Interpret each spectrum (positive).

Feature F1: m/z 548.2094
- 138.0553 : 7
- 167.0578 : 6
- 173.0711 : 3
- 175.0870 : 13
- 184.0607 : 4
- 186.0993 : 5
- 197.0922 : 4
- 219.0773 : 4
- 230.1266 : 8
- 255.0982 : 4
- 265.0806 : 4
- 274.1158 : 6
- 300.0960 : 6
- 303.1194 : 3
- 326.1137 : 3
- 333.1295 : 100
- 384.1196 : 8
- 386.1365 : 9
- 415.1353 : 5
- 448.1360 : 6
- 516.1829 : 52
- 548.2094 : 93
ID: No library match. No formula scored well. Small ions: 138.0553 C7H8NO2+. Retention 1.1 min.

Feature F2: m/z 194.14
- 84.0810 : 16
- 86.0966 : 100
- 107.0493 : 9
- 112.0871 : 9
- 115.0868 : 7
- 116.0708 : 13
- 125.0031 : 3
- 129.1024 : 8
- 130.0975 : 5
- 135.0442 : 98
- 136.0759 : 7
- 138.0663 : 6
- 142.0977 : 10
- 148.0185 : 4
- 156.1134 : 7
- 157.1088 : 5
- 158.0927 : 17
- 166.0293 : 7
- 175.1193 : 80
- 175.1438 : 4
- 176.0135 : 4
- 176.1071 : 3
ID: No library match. No formula scored well. Small ions: 136.0759 C8H10NO+, 129.1024 C6H13N2O+, 115.0868 C5H11N2O+, 112.0871 C5H10N3+, 86.0966 C5H12N+. Commonly read as 86.0966 (leucine or isoleucine immonium), though other structures fit. Retention 1.0 min.

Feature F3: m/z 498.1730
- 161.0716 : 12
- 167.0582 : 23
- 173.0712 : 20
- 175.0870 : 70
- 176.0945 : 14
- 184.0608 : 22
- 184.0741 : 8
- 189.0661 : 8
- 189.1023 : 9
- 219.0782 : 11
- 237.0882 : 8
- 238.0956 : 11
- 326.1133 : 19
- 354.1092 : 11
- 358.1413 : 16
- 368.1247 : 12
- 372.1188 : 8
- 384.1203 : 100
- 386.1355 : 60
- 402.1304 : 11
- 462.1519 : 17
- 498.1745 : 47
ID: Reads as calcium adduct ion (CaC17H34N2O12+). Retention 2.1 min.

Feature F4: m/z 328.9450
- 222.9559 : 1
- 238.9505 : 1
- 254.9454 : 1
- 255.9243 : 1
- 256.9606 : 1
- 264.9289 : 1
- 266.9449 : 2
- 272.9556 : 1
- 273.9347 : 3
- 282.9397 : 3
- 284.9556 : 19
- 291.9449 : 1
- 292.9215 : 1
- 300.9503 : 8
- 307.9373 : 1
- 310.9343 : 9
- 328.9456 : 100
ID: Likely inorganic or metal-containing ion. Retention 0.5 min.

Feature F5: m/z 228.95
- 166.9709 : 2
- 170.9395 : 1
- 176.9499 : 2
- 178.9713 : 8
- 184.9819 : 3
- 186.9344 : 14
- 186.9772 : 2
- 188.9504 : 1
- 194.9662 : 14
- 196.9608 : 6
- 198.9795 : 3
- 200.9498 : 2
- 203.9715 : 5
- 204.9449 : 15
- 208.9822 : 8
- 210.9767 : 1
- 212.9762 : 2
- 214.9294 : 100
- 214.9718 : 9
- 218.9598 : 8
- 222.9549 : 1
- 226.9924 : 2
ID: Likely inorganic or metal-containing ion. Retention 0.7 min.

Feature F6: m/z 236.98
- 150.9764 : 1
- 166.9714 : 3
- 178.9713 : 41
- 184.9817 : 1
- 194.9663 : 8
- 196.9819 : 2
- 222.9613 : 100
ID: Likely inorganic or metal-containing ion. Retention 0.8 min.

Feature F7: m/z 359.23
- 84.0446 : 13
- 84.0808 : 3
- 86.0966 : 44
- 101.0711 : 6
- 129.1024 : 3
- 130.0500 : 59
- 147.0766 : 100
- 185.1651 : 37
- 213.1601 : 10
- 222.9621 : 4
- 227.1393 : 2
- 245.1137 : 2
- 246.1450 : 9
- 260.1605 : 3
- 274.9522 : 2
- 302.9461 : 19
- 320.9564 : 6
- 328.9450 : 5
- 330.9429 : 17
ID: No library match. No formula scored well. Small ions: 147.0766 C5H11N2O3+, 130.0500 C5H8NO3+, 101.0711 C4H9N2O+, 86.0966 C5H12N+, 84.0446 C4H6NO+. Commonly read as 86.0966 (leucine or isoleucine immonium), though other structures fit. Retention 1.5 min.

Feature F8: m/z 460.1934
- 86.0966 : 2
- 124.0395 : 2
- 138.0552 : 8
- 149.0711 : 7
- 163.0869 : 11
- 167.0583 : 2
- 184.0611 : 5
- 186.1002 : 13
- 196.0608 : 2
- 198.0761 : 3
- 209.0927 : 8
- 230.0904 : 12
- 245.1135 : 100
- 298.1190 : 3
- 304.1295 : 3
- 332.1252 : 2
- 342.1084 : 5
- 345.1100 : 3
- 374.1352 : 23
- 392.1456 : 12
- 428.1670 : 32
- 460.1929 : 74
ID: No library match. No formula scored well. Small ions: 138.0552 C7H8NO2+. Retention 1.1 min.

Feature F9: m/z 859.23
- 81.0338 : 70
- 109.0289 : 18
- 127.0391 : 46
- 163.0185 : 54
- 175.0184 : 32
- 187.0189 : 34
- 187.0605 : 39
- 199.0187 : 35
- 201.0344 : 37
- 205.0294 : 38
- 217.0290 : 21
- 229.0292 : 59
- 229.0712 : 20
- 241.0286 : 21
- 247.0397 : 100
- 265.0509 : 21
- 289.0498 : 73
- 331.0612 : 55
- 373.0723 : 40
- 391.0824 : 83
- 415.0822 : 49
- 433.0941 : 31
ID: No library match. No formula scored well. Small ions: 127.0391 C6H7O3+, 109.0289 C6H5O2+, 81.0338 C5H5O+. Retention 2.0 min.

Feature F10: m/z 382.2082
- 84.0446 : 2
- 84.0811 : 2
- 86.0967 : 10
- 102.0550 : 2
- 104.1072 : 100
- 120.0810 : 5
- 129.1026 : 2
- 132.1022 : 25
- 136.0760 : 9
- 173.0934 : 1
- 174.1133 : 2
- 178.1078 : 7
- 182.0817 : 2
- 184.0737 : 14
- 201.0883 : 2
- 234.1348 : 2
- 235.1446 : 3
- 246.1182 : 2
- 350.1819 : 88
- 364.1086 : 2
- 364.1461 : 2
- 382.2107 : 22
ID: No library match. No formula scored well. Small ions: 136.0760 C8H10NO+, 132.1022 C6H14NO2+, 104.1072 C5H14NO+, 86.0967 C5H12N+. Commonly read as 104.1072 (choline), though other structures fit. Retention 2.0 min.

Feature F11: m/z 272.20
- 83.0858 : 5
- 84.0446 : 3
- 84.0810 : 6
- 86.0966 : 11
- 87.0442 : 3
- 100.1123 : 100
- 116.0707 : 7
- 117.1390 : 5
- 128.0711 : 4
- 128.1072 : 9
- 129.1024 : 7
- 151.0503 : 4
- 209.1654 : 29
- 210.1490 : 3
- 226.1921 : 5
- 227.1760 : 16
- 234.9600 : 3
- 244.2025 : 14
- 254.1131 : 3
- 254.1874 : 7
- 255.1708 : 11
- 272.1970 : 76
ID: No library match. No formula scored well. Small ions: 128.1072 C7H14NO+, 100.1123 C6H14N+, 86.0966 C5H12N+, 84.0810 C5H10N+. Retention 2.1 min.

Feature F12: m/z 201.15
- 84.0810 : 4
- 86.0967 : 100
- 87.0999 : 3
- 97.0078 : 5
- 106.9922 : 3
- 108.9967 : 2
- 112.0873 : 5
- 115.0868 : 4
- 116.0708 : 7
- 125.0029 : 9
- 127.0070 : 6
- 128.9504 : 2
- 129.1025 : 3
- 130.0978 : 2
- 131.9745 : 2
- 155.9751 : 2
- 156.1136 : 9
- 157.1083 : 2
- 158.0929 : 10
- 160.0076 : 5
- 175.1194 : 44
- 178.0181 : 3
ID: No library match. No formula scored well. Retention 1.9 min.

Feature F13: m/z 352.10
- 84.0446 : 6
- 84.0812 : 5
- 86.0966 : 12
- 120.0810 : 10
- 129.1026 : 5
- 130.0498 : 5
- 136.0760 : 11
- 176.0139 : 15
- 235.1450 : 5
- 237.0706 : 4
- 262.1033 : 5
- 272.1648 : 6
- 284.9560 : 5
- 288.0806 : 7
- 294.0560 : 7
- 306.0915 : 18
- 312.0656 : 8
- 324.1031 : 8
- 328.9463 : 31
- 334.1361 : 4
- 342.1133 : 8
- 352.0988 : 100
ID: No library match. No formula scored well. Small ions: 136.0760 C8H10NO+, 130.0498 C5H8NO3+, 129.1026 C6H13N2O+, 120.0810 C8H10N+, 86.0966 C5H12N+, 84.0812 C5H10N+, 84.0446 C4H6NO+. Commonly read as 136.0760 (tyrosine immonium), 120.0810 (phenylalanine immonium), 86.0966 (leucine or isoleucine immonium), though other structures fit. Retention 1.9 min.

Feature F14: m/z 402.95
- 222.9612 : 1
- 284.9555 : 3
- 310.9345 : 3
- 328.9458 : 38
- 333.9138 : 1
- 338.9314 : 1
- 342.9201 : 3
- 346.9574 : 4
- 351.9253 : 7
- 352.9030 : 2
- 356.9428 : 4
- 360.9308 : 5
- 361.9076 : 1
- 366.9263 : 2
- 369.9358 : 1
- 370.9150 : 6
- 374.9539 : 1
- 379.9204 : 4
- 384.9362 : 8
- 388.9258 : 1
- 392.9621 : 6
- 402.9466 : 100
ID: Likely inorganic or metal-containing ion. Retention 0.6 min.

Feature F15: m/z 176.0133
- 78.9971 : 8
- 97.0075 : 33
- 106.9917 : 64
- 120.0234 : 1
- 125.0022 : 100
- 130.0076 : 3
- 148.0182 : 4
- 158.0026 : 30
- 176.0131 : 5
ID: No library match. No formula scored well. Retention 0.5 min.

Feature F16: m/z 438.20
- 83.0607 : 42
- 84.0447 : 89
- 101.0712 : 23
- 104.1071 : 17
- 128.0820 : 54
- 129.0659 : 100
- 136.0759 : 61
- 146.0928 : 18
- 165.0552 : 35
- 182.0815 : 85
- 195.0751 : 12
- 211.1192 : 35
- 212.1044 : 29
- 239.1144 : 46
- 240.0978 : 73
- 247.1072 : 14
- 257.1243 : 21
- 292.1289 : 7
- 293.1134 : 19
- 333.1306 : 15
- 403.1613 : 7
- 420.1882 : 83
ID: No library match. No formula scored well. Small ions: 146.0928 C5H12N3O2+, 136.0759 C8H10NO+, 129.0659 C5H9N2O2+, 128.0820 C5H10N3O+, 104.1071 C5H14NO+, 101.0712 C4H9N2O+, 84.0447 C4H6NO+, 83.0607 C4H7N2+. Commonly read as 136.0759 (tyrosine immonium), 104.1071 (choline), 84.0447 (glutamate or glutamine fragment), though other structures fit. Retention 1.7 min.

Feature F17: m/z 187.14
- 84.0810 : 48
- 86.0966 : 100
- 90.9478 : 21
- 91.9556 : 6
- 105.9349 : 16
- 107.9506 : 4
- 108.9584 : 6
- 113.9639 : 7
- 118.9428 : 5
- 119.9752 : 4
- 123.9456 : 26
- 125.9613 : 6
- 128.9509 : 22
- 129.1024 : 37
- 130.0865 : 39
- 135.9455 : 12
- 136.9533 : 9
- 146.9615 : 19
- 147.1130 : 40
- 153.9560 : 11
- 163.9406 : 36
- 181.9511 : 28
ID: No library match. No formula scored well. Retention 1.6 min.

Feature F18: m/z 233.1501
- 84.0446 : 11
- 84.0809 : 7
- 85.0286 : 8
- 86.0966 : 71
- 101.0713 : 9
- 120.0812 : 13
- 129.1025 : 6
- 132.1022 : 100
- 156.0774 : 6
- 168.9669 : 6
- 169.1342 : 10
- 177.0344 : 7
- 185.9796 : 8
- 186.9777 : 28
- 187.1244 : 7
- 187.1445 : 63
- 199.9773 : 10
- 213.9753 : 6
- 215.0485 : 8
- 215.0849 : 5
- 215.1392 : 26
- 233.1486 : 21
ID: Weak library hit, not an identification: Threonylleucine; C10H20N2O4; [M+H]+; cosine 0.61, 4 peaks. No formula scored well. Small ions: 169.1342 C9H17N2O+, 132.1022 C6H14NO2+, 129.1025 C6H13N2O+, 101.0713 C4H9N2O+, 86.0966 C5H12N+, 85.0286 C4H5O2+, 84.0809 C5H10N+, 84.0446 C4H6NO+. Commonly read as 86.0966 (leucine or isoleucine immonium), though other structures fit. Retention 1.9 min.

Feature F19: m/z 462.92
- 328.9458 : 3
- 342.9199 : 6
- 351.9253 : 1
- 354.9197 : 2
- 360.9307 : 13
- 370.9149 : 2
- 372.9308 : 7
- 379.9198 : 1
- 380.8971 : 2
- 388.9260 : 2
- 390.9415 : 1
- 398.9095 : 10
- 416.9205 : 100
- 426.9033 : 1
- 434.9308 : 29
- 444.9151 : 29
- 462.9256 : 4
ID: Likely inorganic or metal-containing ion. Retention 0.5 min.

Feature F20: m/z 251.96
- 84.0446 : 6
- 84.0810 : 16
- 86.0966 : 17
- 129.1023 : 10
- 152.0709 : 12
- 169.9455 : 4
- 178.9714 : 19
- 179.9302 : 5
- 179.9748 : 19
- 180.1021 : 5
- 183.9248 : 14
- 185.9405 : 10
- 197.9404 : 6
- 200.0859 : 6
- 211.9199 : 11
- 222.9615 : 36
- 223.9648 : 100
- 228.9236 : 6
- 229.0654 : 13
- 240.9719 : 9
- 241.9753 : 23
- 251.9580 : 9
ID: Likely inorganic or metal-containing ion. Retention 0.9 min.

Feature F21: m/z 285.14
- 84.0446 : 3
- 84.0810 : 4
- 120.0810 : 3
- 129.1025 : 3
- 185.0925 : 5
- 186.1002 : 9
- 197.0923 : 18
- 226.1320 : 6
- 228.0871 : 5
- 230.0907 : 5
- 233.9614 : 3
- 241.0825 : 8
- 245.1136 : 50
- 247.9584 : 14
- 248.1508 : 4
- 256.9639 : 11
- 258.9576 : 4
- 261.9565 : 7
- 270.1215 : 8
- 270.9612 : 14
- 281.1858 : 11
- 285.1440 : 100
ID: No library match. No formula scored well. Small ions: 129.1025 C6H13N2O+, 120.0810 C8H10N+, 84.0810 C5H10N+, 84.0446 C4H6NO+. Retention 1.1 min.

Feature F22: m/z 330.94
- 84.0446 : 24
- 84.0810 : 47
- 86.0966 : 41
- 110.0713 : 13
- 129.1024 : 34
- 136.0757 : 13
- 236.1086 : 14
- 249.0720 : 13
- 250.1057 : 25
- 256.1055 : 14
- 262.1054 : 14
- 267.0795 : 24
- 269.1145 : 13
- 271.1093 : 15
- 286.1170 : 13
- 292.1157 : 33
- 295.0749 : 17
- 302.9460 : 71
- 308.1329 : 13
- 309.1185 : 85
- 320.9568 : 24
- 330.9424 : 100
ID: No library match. No formula scored well. Small ions: 129.1024 C6H13N2O+, 110.0713 C5H8N3+, 86.0966 C5H12N+, 84.0810 C5H10N+, 84.0446 C4H6NO+. Commonly read as 86.0966 (leucine or isoleucine immonium), 84.0810 (lysine or pipecolate immonium), 84.0446 (glutamate or glutamine fragment), though other structures fit. Retention 0.8 min.

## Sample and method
Organism listed for the study: Pseudonitzschia
Mass spectrometer: Q-Exactive
Extract: unfiltered
Material: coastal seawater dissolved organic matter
Setting: coastal seawater site
Study: Pseudonitzschia Metabolomes
